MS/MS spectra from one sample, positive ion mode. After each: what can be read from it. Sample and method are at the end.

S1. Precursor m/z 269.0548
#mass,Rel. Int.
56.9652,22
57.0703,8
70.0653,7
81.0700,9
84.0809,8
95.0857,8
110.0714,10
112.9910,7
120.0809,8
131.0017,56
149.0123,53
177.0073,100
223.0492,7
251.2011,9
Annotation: Reads as metal adduct ion. RT = 117 s

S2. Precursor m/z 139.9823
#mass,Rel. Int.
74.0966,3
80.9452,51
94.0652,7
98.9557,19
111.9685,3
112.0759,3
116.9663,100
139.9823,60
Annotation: Reads as inorganic or metal-containing ion. RT = 117 s

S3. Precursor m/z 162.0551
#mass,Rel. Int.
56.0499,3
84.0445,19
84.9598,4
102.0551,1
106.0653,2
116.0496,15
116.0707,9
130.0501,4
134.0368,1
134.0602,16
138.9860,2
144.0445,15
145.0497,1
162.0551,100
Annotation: Likely formula C9H7NO2 ([M+H]+, ion C9H8NO2+). RT = 117 s.
Peak formulas, by exact mass: 106.0653 = C7H8N+ loss of C2O2; 116.0496 = C8H6N+ loss of CH2O2; 134.0602 = C8H8NO+ loss of CO; 144.0445 = C9H6NO+ loss of H2O; 162.0551 = precursor
Structure candidates for C9H7NO2 [M+H]+, most likely first: 0.10 2,8-Quinolinediol, O=c1ccc2cccc(O)c2[nH]1; 0.10 Quinoline-4,8-diol, Oc1ccnc2c(O)cccc12; 0.04 3-hydroxy-1H-quinolin-2-one, O=c1[nH]c2ccccc2cc1O; 0.04 4,6-Dihydroxyquinoline, O=c1cc[nH]c2ccc(O)cc12; 0.03 1,5-isoquinolinediol, O=c1[nH]ccc2c(O)cccc12; 0.69 something else

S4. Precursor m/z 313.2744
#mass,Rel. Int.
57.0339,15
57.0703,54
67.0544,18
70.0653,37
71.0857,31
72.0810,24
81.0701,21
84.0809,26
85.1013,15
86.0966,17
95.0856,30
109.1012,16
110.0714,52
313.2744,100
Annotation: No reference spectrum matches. No confident formula. Small ions: 110.0714 C5H8N3+, 109.1012 C8H13+, 95.0856 C7H11+, 86.0966 C5H12N+, 85.1013 C6H13+, 84.0809 C5H10N+, 81.0701 C6H9+, 72.0810 C4H10N+, 71.0857 C5H11+, 70.0653 C4H8N+, 67.0544 C5H7+, 57.0703 C4H9+, 57.0339 C3H5O+. Often a marker: 110.0714 (histidine immonium), 86.0966 (leucine or isoleucine immonium), 84.0809 (lysine or pipecolate immonium); isomers are possible. RT = 118 s

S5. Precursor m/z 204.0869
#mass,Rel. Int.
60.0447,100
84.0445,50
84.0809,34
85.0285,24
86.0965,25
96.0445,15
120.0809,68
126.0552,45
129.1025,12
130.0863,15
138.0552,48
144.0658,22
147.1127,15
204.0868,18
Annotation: Composition C8H14NO5+; not identified further. A better scan would help confirm this. RT = 119 s.
Peak formulas, by exact mass: 60.0447 = C2H6NO+ loss of C6H8O4; 84.0445 = C4H6NO+ loss of C4H8O4; 84.0809 = C5H10N+ loss of C3H4O5; 85.0285 = C4H5O2+ loss of C4H9NO3; 86.0965 = C5H12N+ loss of C3H2O5; 96.0445 = C5H6NO+ loss of C3H8O4; 126.0552 = C6H8NO2+ loss of C2H6O3; 130.0863 = C6H12NO2+ loss of C2H2O3; 138.0552 = C7H8NO2+ loss of CH6O3; 144.0658 = C6H10NO3+ loss of C2H4O2; 204.0868 = precursor
Structure candidates, most likely first: 0.18 N-Acetyl-glucopyranosylamine, CC(=O)NC1OC(CO)C(O)C(O)C1O as [M+H-H2O]+; 0.03 CC1=NC2C(O1)OC(CO)C(O)C2O as [M+H]+; 0.03 N-acetylglucosamine, CC(=O)NC1C(O)OC(CO)C(O)C1O as [M+H-H2O]+; 0.76 something else

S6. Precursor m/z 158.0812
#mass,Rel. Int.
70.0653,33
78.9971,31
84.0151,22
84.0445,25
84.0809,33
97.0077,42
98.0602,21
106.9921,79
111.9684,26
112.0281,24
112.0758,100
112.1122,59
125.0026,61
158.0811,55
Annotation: Composition C7H12NO3+; not identified further. RT = 120 s

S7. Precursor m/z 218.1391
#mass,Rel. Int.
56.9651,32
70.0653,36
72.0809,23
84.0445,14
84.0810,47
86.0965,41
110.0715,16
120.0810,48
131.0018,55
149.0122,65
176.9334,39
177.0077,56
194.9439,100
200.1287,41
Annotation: Tentative composition C10H20NO4+. A better scan would help confirm this. Much of the strong signal is not assigned to this ion. RT = 120 s

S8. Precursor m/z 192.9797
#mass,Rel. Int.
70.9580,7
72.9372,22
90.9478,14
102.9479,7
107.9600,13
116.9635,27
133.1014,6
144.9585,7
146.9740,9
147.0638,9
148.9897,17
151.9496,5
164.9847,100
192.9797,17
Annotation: Reads as iron adduct ion (FeC4H9O5+). RT = 121 s

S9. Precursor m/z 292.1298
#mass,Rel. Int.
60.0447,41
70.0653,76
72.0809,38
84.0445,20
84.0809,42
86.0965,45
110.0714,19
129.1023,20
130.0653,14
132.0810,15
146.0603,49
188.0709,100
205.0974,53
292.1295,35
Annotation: [M+H]+ of C14H17N3O4; probably NC(CO)C(=O)NC(Cc1c[nH]c2ccccc12)C(=O)O or a near isomer. RT = 122 s.
Peak formulas, by exact mass: 60.0447 = C2H6NO+; 70.0653 = C4H8N+; 72.0809 = C4H10N+; 84.0445 = C4H6NO+; 84.0809 = C5H10N+; 86.0965 = C5H12N+; 110.0714 = C5H8N3+ loss of C9H10O4; 129.1023 = C6H13N2O+ loss of C8H5NO3; 130.0653 = C9H8N+ loss of C5H10N2O4; 132.0810 = C9H10N+ loss of C5H8N2O4; 146.0603 = C9H8NO+ loss of C5H10N2O3; 188.0709 = C11H10NO2+ loss of C3H8N2O2; 205.0974 = C11H13N2O2+ loss of C3H5NO2; 292.1295 = precursor
Structure candidates for C14H17N3O4 [M+H]+, most likely first: 0.72 NC(CO)C(=O)NC(Cc1c[nH]c2ccccc12)C(=O)O; 0.28 something else

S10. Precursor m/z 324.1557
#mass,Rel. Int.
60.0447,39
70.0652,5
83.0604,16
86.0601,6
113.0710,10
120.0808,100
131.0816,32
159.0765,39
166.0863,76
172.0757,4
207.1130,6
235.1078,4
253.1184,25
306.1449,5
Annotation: [M+H]+ of C15H21N3O5; probably Ala-Ser-Phe, CC(N)C(=O)NC(CO)C(=O)NC(Cc1ccccc1)C(=O)O or a near isomer. Likely class: Polypeptides. RT = 124 s.
Peak formulas, by exact mass: 60.0447 = C2H6NO+; 70.0652 = C4H8N+; 83.0604 = C4H7N2+; 86.0601 = C4H8NO+; 113.0710 = C5H9N2O+; 120.0808 = C8H10N+; 131.0816 = C5H11N2O2+ loss of C10H11NO3; 159.0765 = C6H11N2O3+ loss of C9H11NO2; 166.0863 = C9H12NO2+ loss of C6H10N2O3; 172.0757 = C11H10NO+ loss of C4H12N2O4; 207.1130 = C11H15N2O2+ loss of C4H7NO3; 235.1078 = C12H15N2O3+ loss of C3H7NO2; 253.1184 = C12H17N2O4+ loss of C3H5NO; 306.1449 = C15H20N3O4+ loss of H2O
Structure candidates for C15H21N3O5 [M+H]+, most likely first: 0.77 Ala-Ser-Phe, CC(N)C(=O)NC(CO)C(=O)NC(Cc1ccccc1)C(=O)O; 0.23 something else

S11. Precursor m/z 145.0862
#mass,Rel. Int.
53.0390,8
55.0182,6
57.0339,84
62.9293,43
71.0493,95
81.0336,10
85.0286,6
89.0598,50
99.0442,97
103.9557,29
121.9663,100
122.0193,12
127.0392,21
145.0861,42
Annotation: Composition C7H13O3+; not identified further. RT = 125 s.
Peak formulas, by exact mass: 53.0390 = C4H5+ loss of C3H8O3; 55.0182 = C3H3O+ loss of C4H10O2; 57.0339 = C3H5O+ loss of C4H8O2; 71.0493 = C4H7O+ loss of C3H6O2; 81.0336 = C5H5O+ loss of C2H8O2; 85.0286 = C4H5O2+ loss of C3H8O; 89.0598 = C4H9O2+ loss of C3H4O; 99.0442 = C5H7O2+ loss of C2H6O; 145.0861 = precursor
Structure candidates, most likely first: 0.21 1-butyrylglycerol, CCCC(=O)OCC(O)CO as [M+H-H2O]+; 0.03 3-oxopropyl butanoate, CCCC(=O)OCCC=O as [M+H]+; 0.76 something else

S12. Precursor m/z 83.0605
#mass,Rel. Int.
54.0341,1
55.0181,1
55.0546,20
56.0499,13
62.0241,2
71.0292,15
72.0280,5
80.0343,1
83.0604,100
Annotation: Likely formula C4H6N2 ([M+H]+, ion C4H7N2+). RT = 128 s

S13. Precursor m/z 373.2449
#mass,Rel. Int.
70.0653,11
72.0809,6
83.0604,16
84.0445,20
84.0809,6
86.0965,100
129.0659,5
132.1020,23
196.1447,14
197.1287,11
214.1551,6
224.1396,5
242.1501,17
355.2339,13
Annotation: Tentatively Gln-Leu-Ile, CCC(C)C(NC(=O)C(CC(C)C)NC(=O)C(N)CCC(N)=O)C(=O)O or a related isomer (C17H32N4O5, [M+H]+). RT = 139 s.
Peak formulas, by exact mass: 70.0653 = C4H8N+; 72.0809 = C4H10N+; 83.0604 = C4H7N2+; 84.0445 = C4H6NO+; 84.0809 = C5H10N+; 86.0965 = C5H12N+; 129.0659 = C5H9N2O2+; 132.1020 = C6H14NO2+; 196.1447 = C10H18N3O+ loss of C7H15NO4; 197.1287 = C10H17N2O2+ loss of C7H16N2O3; 214.1551 = C10H20N3O2+ loss of C7H13NO3; 224.1396 = C11H18N3O2+ loss of C6H15NO3; 242.1501 = C11H20N3O3+ loss of C6H13NO2; 355.2339 = C17H31N4O4+ loss of H2O
Structure candidates for C17H32N4O5 [M+H]+, most likely first: 0.08 Gln-Ile-Leu, CCC(C)C(NC(=O)C(N)CCC(N)=O)C(=O)NC(CC(C)C)C(=O)O; 0.05 Gln-Leu-Ile, CCC(C)C(NC(=O)C(CC(C)C)NC(=O)C(N)CCC(N)=O)C(=O)O; 0.05 Gln-Leu-Leu, CC(C)CC(NC(=O)C(CC(C)C)NC(=O)C(N)CCC(N)=O)C(=O)O; 0.82 something else

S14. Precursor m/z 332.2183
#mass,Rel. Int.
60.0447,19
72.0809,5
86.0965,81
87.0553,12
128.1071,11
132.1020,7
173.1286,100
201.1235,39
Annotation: Tentatively Ser-Ile-Leu, CCC(C)C(NC(=O)C(N)CO)C(=O)NC(CC(C)C)C(=O)O or a related isomer (C15H29N3O5, [M+H]+). Likely class: Carboxylic acids and derivatives. RT = 139 s.
Peak formulas, by exact mass: 60.0447 = C2H6NO+; 72.0809 = C4H10N+; 86.0965 = C5H12N+; 87.0553 = C3H7N2O+; 128.1071 = C7H14NO+; 132.1020 = C6H14NO2+; 173.1286 = C8H17N2O2+ loss of C7H13NO3; 201.1235 = C9H17N2O3+ loss of C6H13NO2
Structure candidates for C15H29N3O5 [M+H]+, most likely first: 0.16 Ser-Ile-Ile, CCC(C)C(NC(=O)C(NC(=O)C(N)CO)C(C)CC)C(=O)O; 0.10 Ser-Ile-Leu, CCC(C)C(NC(=O)C(N)CO)C(=O)NC(CC(C)C)C(=O)O; 0.04 Ser-Leu-Leu, CC(C)CC(NC(=O)C(CC(C)C)NC(=O)C(N)CO)C(=O)O; 0.04 Ser-Leu-Ile, CCC(C)C(NC(=O)C(CC(C)C)NC(=O)C(N)CO)C(=O)O; 0.66 something else

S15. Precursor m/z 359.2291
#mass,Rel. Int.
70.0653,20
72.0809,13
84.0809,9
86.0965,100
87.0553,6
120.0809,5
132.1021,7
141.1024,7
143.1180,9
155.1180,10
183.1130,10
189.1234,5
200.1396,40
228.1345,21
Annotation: Tentatively Asn-Leu-Ile, CCC(C)C(NC(=O)C(CC(C)C)NC(=O)C(N)CC(N)=O)C(=O)O or a related isomer (C16H30N4O5, [M+H]+). Likely class: Polypeptides. RT = 139 s.
Peak formulas, by exact mass: 70.0653 = C4H8N+; 72.0809 = C4H10N+; 84.0809 = C5H10N+; 86.0965 = C5H12N+; 87.0553 = C3H7N2O+; 120.0809 = C8H10N+; 132.1021 = C6H14NO2+; 141.1024 = C7H13N2O+; 143.1180 = C7H15N2O+; 155.1180 = C8H15N2O+; 183.1130 = C9H15N2O2+ loss of C7H16N2O3; 189.1234 = C8H17N2O3+ loss of C8H14N2O2; 200.1396 = C9H18N3O2+ loss of C7H13NO3; 228.1345 = C10H18N3O3+ loss of C6H13NO2
Structure candidates for C16H30N4O5 [M+H]+, most likely first: 0.10 Asn-Ile-Ile, CCC(C)C(NC(=O)C(NC(=O)C(N)CC(N)=O)C(C)CC)C(=O)O; 0.04 Asn-Ile-Leu, CCC(C)C(NC(=O)C(N)CC(N)=O)C(=O)NC(CC(C)C)C(=O)O; 0.04 Asn-Leu-Ile, CCC(C)C(NC(=O)C(CC(C)C)NC(=O)C(N)CC(N)=O)C(=O)O; 0.82 something else

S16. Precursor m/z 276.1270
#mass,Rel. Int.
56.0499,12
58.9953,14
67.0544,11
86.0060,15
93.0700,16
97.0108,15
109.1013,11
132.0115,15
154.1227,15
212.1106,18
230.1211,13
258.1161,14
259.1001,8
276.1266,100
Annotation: Tentatively 2-(7-carboxyheptyl)-1,3-thiazolidine-4-carboxylic acid, O=C(O)CCCCCCCC1NC(C(=O)O)CS1 (C12H21NO4S, [M+H]+). RT = 140 s.
Peak formulas, by exact mass: 56.0499 = C3H6N+; 58.9953 = C2H3S+; 67.0544 = C5H7+; 86.0060 = C3H4NS+ loss of C9H18O4; 93.0700 = C7H9+ loss of C5H13NO4S; 97.0108 = C5H5S+ loss of C7H17NO4; 109.1013 = C8H13+ loss of C4H9NO4S; 132.0115 = C4H6NO2S+ loss of C8H16O2; 154.1227 = C9H16NO+ loss of C3H6O3S; 212.1106 = C11H18NOS+ loss of CH2O2 + H2O; 230.1211 = C11H20NO2S+ loss of CH2O2; 258.1161 = C12H20NO3S+ loss of H2O; 259.1001 = C12H19O4S+ loss of NH3; 276.1266 = precursor
Structure candidates for C12H21NO4S [M+H]+, most likely first: 0.68 2-(7-carboxyheptyl)-1,3-thiazolidine-4-carboxylic acid, O=C(O)CCCCCCCC1NC(C(=O)O)CS1; 0.32 something else

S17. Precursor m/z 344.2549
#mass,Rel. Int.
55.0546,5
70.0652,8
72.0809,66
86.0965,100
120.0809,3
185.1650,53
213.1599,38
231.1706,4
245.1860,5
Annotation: Tentatively Val-Leu-Ile, CCC(C)C(NC(=O)C(CC(C)C)NC(=O)C(N)C(C)C)C(=O)O or a related isomer (C17H33N3O4, [M+H]+). Likely class: Polypeptides. RT = 141 s.
Peak formulas, by exact mass: 55.0546 = C4H7+; 70.0652 = C4H8N+; 72.0809 = C4H10N+; 86.0965 = C5H12N+; 185.1650 = C10H21N2O+ loss of C7H13NO3; 213.1599 = C11H21N2O2+ loss of C6H13NO2; 245.1860 = C12H25N2O3+ loss of C5H9NO
Structure candidates for C17H33N3O4 [M+H]+, most likely first: 0.06 Val-Ile-Ile, CCC(C)C(NC(=O)C(NC(=O)C(N)C(C)C)C(C)CC)C(=O)O; 0.04 Val-Ile-Leu, CCC(C)C(NC(=O)C(N)C(C)C)C(=O)NC(CC(C)C)C(=O)O; 0.03 Val-Leu-Ile, CCC(C)C(NC(=O)C(CC(C)C)NC(=O)C(N)C(C)C)C(=O)O; 0.87 something else

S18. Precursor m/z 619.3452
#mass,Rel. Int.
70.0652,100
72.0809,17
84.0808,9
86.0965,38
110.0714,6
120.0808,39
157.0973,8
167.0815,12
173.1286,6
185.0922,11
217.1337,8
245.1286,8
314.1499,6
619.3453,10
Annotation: Likely formula C30H46N6O8 ([M+H]+, ion C30H47N6O8+). RT = 143 s.
Peak formulas, by exact mass: 70.0652 = C4H8N+; 72.0809 = C4H10N+; 84.0808 = C5H10N+; 86.0965 = C5H12N+; 110.0714 = C5H8N3+; 120.0808 = C8H10N+; 157.0973 = C7H13N2O2+; 167.0815 = C8H11N2O2+; 173.1286 = C8H17N2O2+; 185.0922 = C8H13N2O3+; 217.1337 = C13H17N2O+; 245.1286 = C14H17N2O2+; 314.1499 = C17H20N3O3+; 619.3453 = precursor
Structure candidates for C30H46N6O8 [M+H]+, most likely first: 0.10 CC(C)CC(NC(=O)C(CO)NC(=O)C1CCCN1C(=O)C(N)Cc1ccccc1)C(=O)NC(C(=O)NCC(=O)O)C(C)C (in silico); 0.03 CCC(C)C(NC(=O)C(CO)NC(=O)C1CCCN1C(=O)C(N)Cc1ccccc1)C(=O)NC(C(=O)NCC(=O)O)C(C)C (in silico); 0.87 something else

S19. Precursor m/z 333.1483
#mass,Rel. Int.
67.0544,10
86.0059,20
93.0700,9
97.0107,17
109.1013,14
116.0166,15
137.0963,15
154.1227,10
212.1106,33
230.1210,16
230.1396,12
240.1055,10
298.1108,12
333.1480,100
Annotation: Tentative composition C14H25N2O5S+. RT = 143 s.
Peak formulas, by exact mass: 67.0544 = C5H7+; 86.0059 = C3H4NS+; 93.0700 = C7H9+; 97.0107 = C5H5S+; 109.1013 = C8H13+; 116.0166 = C4H6NOS+; 137.0963 = C9H13O+ loss of C5H12N2O4S; 154.1227 = C9H16NO+ loss of C5H9NO4S; 212.1106 = C11H18NOS+ loss of C3H7NO4; 230.1210 = C11H20NO2S+ loss of C3H5NO3; 230.1396 = C11H20NO4+ loss of C3H5NOS; 240.1055 = C12H18NO2S+ loss of C2H7NO3; 298.1108 = C14H20NO4S+ loss of H2O + NH3; 333.1480 = precursor

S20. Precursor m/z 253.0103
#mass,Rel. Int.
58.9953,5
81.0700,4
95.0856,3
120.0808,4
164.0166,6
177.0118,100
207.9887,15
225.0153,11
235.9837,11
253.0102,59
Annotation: Tentatively Oc1ccc2nc(C3=NC(O)CS3)sc2c1 (C10H8N2O2S2, [M+H]+). Likely class: Benzothiazoles. RT = 146 s.
Peak formulas, by exact mass: 58.9953 = C2H3S+ loss of C8H6N2O2S; 164.0166 = C8H6NOS+ loss of C2H3NOS; 177.0118 = C8H5N2OS+ loss of C2H4OS; 207.9887 = C9H6NOS2+ loss of CH3NO; 225.0153 = C9H9N2OS2+ loss of CO; 235.9837 = C10H6NO2S2+ loss of NH3; 253.0102 = precursor
Structure candidates for C10H8N2O2S2 [M+H]+, most likely first: 0.61 Oc1ccc2nc(C3=NC(O)CS3)sc2c1; 0.03 Oc1cccc2sc(C3=NC(O)CS3)nc12 (in silico); 0.36 something else

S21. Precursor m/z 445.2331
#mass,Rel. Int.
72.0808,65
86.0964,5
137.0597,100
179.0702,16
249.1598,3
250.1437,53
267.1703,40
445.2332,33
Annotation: Tentatively JBIR-94, COc1cc(CCC(=O)NCCCCNC(=O)CCc2ccc(O)c(OC)c2)ccc1O (C24H32N2O6, [M+H]+). Likely class: Phenols. RT = 147 s.
Peak formulas, by exact mass: 72.0808 = C4H10N+; 86.0964 = C5H12N+; 137.0597 = C8H9O2+; 179.0702 = C10H11O3+; 250.1437 = C14H20NO3+ loss of C10H13NO3; 267.1703 = C14H23N2O3+ loss of C10H10O3; 445.2332 = precursor
Structure candidates for C24H32N2O6 [M+H]+, most likely first: 0.69 JBIR-94, COc1cc(CCC(=O)NCCCCNC(=O)CCc2ccc(O)c(OC)c2)ccc1O; 0.31 something else

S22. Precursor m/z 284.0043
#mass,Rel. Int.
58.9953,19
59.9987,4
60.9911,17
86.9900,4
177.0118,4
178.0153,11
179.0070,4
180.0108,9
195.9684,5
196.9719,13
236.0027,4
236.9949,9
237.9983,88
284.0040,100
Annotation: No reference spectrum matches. Tentative formulas, best first: C11H10NO4S2+ 0.33. Neutral losses: CH2O2 to 237.9983. RT = 147 s

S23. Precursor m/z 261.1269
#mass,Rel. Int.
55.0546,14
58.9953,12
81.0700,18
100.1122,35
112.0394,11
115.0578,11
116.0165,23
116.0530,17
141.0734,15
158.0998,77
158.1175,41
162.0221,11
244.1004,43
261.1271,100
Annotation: Tentatively 2-[(2-pentyl-1,3-thiazolidine-4-carbonyl)amino]acetic acid, CCCCCC1NC(C(=O)NCC(=O)O)CS1 or a related isomer (C11H20N2O3S, [M+H]+). Likely class: Carboxylic acids and derivatives. RT = 148 s.
Peak formulas, by exact mass: 55.0546 = C4H7+; 58.9953 = C2H3S+; 81.0700 = C6H9+ loss of C5H12N2O3S; 100.1122 = C6H14N+ loss of C5H7NO3S; 112.0394 = C5H6NO2+ loss of C6H15NOS; 115.0578 = C6H11S+ loss of C5H10N2O3; 116.0165 = C4H6NOS+ loss of C7H15NO2; 116.0530 = C5H10NS+ loss of C6H11NO3; 141.0734 = C8H13S+ loss of C3H8N2O3; 158.0998 = C8H16NS+ loss of C3H5NO3; 158.1175 = C8H16NO2+ loss of C3H5NOS; 162.0221 = C5H8NO3S+ loss of C6H13N; 244.1004 = C11H18NO3S+ loss of NH3; 261.1271 = precursor
Structure candidates for C11H20N2O3S [M+H]+, most likely first: 0.65 2-[(2-pentyl-1,3-thiazolidine-4-carbonyl)amino]acetic acid, CCCCCC1NC(C(=O)NCC(=O)O)CS1; 0.35 something else

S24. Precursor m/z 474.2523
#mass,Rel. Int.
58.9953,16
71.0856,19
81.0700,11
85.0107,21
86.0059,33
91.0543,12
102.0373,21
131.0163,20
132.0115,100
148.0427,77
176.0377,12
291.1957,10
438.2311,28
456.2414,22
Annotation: Likely formula C23H39NO7S ([M+H]+, ion C23H40NO7S+). Likely class: Carboxylic acids and derivatives. RT = 150 s.
Peak formulas, by exact mass: 58.9953 = C2H3S+; 71.0856 = C5H11+; 81.0700 = C6H9+; 85.0107 = C4H5S+; 86.0059 = C3H4NS+; 91.0543 = C7H7+; 102.0373 = C4H8NS+; 131.0163 = C5H7O2S+; 132.0115 = C4H6NO2S+; 148.0427 = C5H10NO2S+; 176.0377 = C6H10NO3S+; 291.1957 = C18H27O3+ loss of C5H13NO4S; 438.2311 = C23H36NO5S+ loss of 2 H2O; 456.2414 = C23H38NO6S+ loss of H2O

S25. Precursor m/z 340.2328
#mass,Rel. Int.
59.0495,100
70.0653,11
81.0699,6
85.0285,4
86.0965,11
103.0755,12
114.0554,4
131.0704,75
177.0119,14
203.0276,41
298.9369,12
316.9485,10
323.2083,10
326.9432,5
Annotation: Tentative composition C15H34NO7+. RT = 150 s.
Peak formulas, by exact mass: 59.0495 = C3H7O+; 81.0699 = C6H9+; 85.0285 = C4H5O2+; 103.0755 = C5H11O2+; 131.0704 = C6H11O3+

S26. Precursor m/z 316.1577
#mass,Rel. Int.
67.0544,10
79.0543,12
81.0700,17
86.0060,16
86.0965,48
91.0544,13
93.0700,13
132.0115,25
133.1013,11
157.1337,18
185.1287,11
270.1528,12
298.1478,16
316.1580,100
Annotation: Likely formula C15H25NO4S ([M+H]+, ion C15H26NO4S+). RT = 150 s.
Peak formulas, by exact mass: 67.0544 = C5H7+; 79.0543 = C6H7+; 81.0700 = C6H9+; 86.0060 = C3H4NS+; 86.0965 = C5H12N+; 91.0544 = C7H7+; 93.0700 = C7H9+; 132.0115 = C4H6NO2S+ loss of C11H20O2; 133.1013 = C10H13+ loss of C5H13NO4S; 270.1528 = C14H24NO2S+ loss of CH2O2; 298.1478 = C15H24NO3S+ loss of H2O; 316.1580 = precursor
Structure candidates for C15H25NO4S [M+H]+, most likely first: 0.13 O=C(O)CCCCCCC=CCCC1NC(C(=O)O)CS1 (in silico); 0.87 something else

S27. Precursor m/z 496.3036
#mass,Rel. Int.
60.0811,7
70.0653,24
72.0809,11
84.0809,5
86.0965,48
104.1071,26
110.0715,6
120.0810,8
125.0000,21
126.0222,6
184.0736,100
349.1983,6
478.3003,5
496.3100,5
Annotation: Likely formula C23H46NO8P ([M+H]+, ion C23H47NO8P+). Likely class: Glycerophospholipids. RT = 151 s.
Peak formulas, by exact mass: 60.0811 = C3H10N+; 70.0653 = C4H8N+; 72.0809 = C4H10N+; 84.0809 = C5H10N+; 86.0965 = C5H12N+; 104.1071 = C5H14NO+; 120.0810 = C8H10N+; 125.0000 = C2H6O4P+; 184.0736 = C5H15NO4P+

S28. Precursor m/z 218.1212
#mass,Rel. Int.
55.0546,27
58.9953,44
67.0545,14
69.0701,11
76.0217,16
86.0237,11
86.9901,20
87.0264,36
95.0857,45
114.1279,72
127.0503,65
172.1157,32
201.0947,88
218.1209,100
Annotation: Tentatively 2-hexyl-1,3-thiazolidine-4-carboxylic acid, CCCCCCC1NC(C(=O)O)CS1 (C10H19NO2S, [M+H]+). RT = 151 s.
Peak formulas, by exact mass: 55.0546 = C4H7+ loss of C6H13NO2S; 58.9953 = C2H3S+ loss of C8H17NO2; 67.0545 = C5H7+ loss of C5H13NO2S; 69.0701 = C5H9+ loss of C5H11NO2S; 76.0217 = C2H6NS+ loss of C8H14O2; 86.0237 = C3H4NO2+ loss of C7H16S; 86.9901 = C3H3OS+ loss of C7H17NO; 87.0264 = C4H7S+ loss of C6H13NO2; 95.0857 = C7H11+ loss of C3H9NO2S; 114.1279 = C7H16N+ loss of C3H4O2S; 172.1157 = C9H18NS+ loss of CH2O2; 201.0947 = C10H17O2S+ loss of NH3; 218.1209 = precursor
Structure candidates for C10H19NO2S [M+H]+, most likely first: 0.55 2-hexyl-1,3-thiazolidine-4-carboxylic acid, CCCCCCC1NC(C(=O)O)CS1; 0.45 something else

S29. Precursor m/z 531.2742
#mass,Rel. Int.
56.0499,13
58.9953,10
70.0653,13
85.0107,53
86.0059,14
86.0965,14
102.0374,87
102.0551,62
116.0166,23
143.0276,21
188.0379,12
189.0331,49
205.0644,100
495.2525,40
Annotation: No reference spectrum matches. Tentative formulas, best first: C25H43N2O8S+ 0.68. Top candidate: [M+H]+ of C25H42N2O8S. Assuming C25H43N2O8S+: main product ions: 495.2525 C25H39N2O6S+, 188.0379 C7H10NO3S+, 143.0276 C5H7N2OS+, 116.0166 C4H6NOS+, 102.0551 C4H8NO2+, 102.0374 C4H8NS+, 86.0965 C5H12N+, 86.0059 C3H4NS+, 85.0107 C4H5S+, 70.0653 C4H8N+, 58.9953 C2H3S+, 56.0499 C3H6N+. Neutral losses: 2 H2O to 495.2525. RT = 151 s

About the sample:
Source: Mus musculus
Instrument: Q Exactive
Preparation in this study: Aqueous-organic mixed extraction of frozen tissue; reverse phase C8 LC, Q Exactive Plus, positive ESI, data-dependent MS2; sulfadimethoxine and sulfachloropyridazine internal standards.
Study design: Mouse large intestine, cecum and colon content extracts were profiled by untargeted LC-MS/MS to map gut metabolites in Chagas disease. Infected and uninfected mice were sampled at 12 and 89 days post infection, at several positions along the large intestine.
Treatment: uninfected control
Material: large intestine tissue
Method: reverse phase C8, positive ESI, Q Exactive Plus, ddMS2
Time: 12 days post infection
Setting: 7.5 cm from anus
Health: healthy
Title: Mice GIMap Large-Intestine Positive
